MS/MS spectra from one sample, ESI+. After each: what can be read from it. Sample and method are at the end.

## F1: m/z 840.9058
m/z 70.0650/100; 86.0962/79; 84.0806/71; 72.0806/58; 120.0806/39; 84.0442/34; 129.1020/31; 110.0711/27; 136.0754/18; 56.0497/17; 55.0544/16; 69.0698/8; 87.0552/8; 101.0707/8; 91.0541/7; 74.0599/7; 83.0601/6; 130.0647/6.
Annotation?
Small ions: 136.0754 C8H10NO+, 130.0647 C9H8N+, 129.1020 C6H13N2O+, 120.0806 C8H10N+, 110.0711 C5H8N3+, 101.0707 C4H9N2O+, 91.0541 C7H7+, 87.0552 C3H7N2O+, 86.0962 C5H12N+, 84.0806 C5H10N+, 84.0442 C4H6NO+, 83.0601 C4H7N2+, 74.0599 C3H8NO+, 72.0806 C4H10N+, 70.0650 C4H8N+, 69.0698 C5H9+, 56.0497 C3H6N+, 55.0544 C4H7+. Possible markers: 136.0754 (tyrosine immonium), 120.0806 (phenylalanine immonium), 110.0711 (histidine immonium). It comes off at 4.9 min.

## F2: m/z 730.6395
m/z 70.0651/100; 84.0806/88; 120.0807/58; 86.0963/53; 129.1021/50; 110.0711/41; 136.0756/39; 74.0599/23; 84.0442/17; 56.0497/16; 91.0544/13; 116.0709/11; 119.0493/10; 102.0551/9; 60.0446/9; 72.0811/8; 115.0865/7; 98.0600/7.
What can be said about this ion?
Small ions: 136.0756 C8H10NO+, 129.1021 C6H13N2O+, 120.0807 C8H10N+, 116.0709 C5H10NO2+, 115.0865 C5H11N2O+, 110.0711 C5H8N3+, 102.0551 C4H8NO2+, 98.0600 C5H8NO+, 91.0544 C7H7+, 86.0963 C5H12N+, 84.0806 C5H10N+, 84.0442 C4H6NO+, 74.0599 C3H8NO+, 72.0811 C4H10N+, 70.0651 C4H8N+, 60.0446 C2H6NO+, 56.0497 C3H6N+. Possible markers: 136.0756 (tyrosine immonium), 120.0807 (phenylalanine immonium), 110.0711 (histidine immonium). It comes off at 4.2 min.

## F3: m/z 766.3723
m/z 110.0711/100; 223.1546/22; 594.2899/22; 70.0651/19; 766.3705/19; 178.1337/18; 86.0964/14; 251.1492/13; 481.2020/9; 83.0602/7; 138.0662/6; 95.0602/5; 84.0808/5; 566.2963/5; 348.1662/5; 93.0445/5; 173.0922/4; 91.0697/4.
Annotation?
Small ions: 138.0662 C6H8N3O+, 110.0711 C5H8N3+, 95.0602 C5H7N2+, 86.0964 C5H12N+, 84.0808 C5H10N+, 83.0602 C4H7N2+, 70.0651 C4H8N+. Possible markers: 110.0711 (histidine immonium), 70.0651 (proline immonium). It comes off at 3.6 min.

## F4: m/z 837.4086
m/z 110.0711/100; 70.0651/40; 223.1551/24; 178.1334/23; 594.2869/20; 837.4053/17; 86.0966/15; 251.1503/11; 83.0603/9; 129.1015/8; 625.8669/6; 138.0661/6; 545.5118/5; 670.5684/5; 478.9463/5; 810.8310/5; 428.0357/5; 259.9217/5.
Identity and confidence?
Small ions: 138.0661 C6H8N3O+, 110.0711 C5H8N3+, 86.0966 C5H12N+, 83.0603 C4H7N2+, 70.0651 C4H8N+. Possible markers: 110.0711 (histidine immonium), 86.0966 (leucine or isoleucine immonium), 70.0651 (proline immonium). It comes off at 3.7 min.

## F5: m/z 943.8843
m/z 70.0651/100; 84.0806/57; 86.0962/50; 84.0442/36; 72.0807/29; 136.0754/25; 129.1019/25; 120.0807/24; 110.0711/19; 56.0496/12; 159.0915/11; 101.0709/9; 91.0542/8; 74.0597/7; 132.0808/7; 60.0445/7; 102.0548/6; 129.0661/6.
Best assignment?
Small ions: 159.0915 C10H11N2+, 136.0754 C8H10NO+, 132.0808 C9H10N+, 129.1019 C6H13N2O+, 129.0661 C5H9N2O2+, 120.0807 C8H10N+, 110.0711 C5H8N3+, 102.0548 C4H8NO2+, 101.0709 C4H9N2O+, 91.0542 C7H7+, 86.0962 C5H12N+, 84.0806 C5H10N+, 84.0442 C4H6NO+, 74.0597 C3H8NO+, 72.0807 C4H10N+, 70.0651 C4H8N+, 60.0445 C2H6NO+, 56.0496 C3H6N+. Possible markers: 136.0754 (tyrosine immonium), 120.0807 (phenylalanine immonium), 110.0711 (histidine immonium). It comes off at 4.7 min.

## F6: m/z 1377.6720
m/z 70.0651/100 [C4H8N+]; 84.0807/83 [C5H10N+]; 86.0963/49 [C5H12N+]; 110.0711/44; 120.0807/43 [C8H10N+]; 84.0442/33 [C4H6NO+]; 129.1022/27 [C6H13N2O+]; 72.0807/22 [C4H10N+]; 136.0754/16 [C8H10NO+]; 56.0496/15 [C3H6N+]; 83.0602/12 [C4H7N2+]; 103.0539/9 [C8H7+]; 102.0549/9 [C4H8NO2+]; 55.0544/8 [C4H7+]; 91.0539/7 [C7H7+]; 93.0445/6 [C5H5N2+]; 60.0445/6 [C2H6NO+]; 87.0997/6.
What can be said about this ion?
Likely formula C32H55NO12S ([2M+Na]+, ion C64H110N2NaO24S2+). Another ion of the same compound would help confirm this. Confidence 0.72. It comes off at 4.8 min.

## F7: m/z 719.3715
m/z 70.0651/100 [C4H8N+]; 72.0806/52 [C4H10N+]; 719.3732/40 [C33H51N8O10+ precursor]; 84.0807/35 [C5H10N+]; 120.0806/20 [C8H10N+]; 129.1020/20 [C6H13N2O+]; 604.3459/20 [C29H46N7O7+]; 185.0917/13 [C8H13N2O3+]; 86.0963/12 [C5H12N+]; 169.1332/11 [C9H17N2O+]; 110.0712/9 [C5H8N3+]; 605.9507/9; 475.3066/9; 130.0862/8 [C6H12NO2+]; 84.0446/8 [C4H6NO+]; 526.1887/8 [C20H28N7O10+]; 136.8577/7; 135.0919/7 [C8H11N2+].
What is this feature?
Likely formula C33H50N8O10 ([M+H]+, ion C33H51N8O10+). Class: Polypeptides. Confidence 0.89. It comes off at 3.5 min.
Candidates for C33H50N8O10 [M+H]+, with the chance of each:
- 17% CC(C)C(NC(=O)C1CCCN1C(=O)C(N)CC(=O)O)C(=O)NC(CC(N)=O)C(=O)NC(Cc1ccccc1)C(=O)NC(CCCCN)C(=O)O (in silico)
- 83% not listed

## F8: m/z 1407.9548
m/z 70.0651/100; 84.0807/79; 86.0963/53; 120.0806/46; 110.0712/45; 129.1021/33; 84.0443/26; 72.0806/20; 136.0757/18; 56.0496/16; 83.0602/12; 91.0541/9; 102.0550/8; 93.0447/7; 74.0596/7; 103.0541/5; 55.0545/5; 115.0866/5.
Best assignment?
Small ions: 136.0757 C8H10NO+, 129.1021 C6H13N2O+, 120.0806 C8H10N+, 110.0712 C5H8N3+, 103.0541 C8H7+, 102.0550 C4H8NO2+, 93.0447 C5H5N2+, 91.0541 C7H7+, 86.0963 C5H12N+, 84.0807 C5H10N+, 84.0443 C4H6NO+, 83.0602 C4H7N2+, 74.0596 C3H8NO+, 72.0806 C4H10N+, 70.0651 C4H8N+, 56.0496 C3H6N+, 55.0545 C4H7+. Possible markers: 136.0757 (tyrosine immonium), 120.0806 (phenylalanine immonium), 110.0712 (histidine immonium). It comes off at 4.8 min.

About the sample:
Source: Mus musculus
Acquired on: Q Exactive
Material: kidney
Genotype: wild type
Extract: 70% methanol
Project: BAAT knockout mouse metabolome
